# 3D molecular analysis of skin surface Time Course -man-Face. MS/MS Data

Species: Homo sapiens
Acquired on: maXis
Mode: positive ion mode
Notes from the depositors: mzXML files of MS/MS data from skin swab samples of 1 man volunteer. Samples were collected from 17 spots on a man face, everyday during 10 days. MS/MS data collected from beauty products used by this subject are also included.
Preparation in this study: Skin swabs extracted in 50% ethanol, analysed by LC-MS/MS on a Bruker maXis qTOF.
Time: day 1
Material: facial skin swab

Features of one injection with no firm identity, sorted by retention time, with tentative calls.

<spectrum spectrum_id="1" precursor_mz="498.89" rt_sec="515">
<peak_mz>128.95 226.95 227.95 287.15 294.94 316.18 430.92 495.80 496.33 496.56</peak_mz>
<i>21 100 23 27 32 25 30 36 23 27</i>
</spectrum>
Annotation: Likely inorganic or metal-containing ion.

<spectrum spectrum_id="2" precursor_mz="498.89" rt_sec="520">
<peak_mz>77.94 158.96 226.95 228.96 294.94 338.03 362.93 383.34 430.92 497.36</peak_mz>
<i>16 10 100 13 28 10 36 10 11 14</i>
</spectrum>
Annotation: Likely inorganic or metal-containing ion.

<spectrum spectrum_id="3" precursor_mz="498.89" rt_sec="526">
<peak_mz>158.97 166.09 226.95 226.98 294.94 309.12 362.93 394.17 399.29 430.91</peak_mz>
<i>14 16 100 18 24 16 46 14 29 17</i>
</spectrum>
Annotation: Likely inorganic or metal-containing ion.

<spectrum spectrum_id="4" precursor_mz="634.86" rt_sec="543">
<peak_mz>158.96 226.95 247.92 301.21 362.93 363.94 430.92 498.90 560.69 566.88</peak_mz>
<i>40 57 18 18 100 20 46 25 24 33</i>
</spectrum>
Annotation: Likely inorganic or metal-containing ion.

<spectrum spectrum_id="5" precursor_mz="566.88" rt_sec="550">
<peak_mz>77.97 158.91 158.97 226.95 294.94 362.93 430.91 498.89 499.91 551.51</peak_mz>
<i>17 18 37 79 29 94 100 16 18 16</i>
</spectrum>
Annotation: Likely inorganic or metal-containing ion.

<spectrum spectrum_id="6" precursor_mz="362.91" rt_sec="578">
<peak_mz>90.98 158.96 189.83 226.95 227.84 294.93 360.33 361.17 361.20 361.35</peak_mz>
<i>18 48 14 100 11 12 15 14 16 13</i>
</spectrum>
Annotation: Likely inorganic or metal-containing ion. This scan alone may not settle the call.
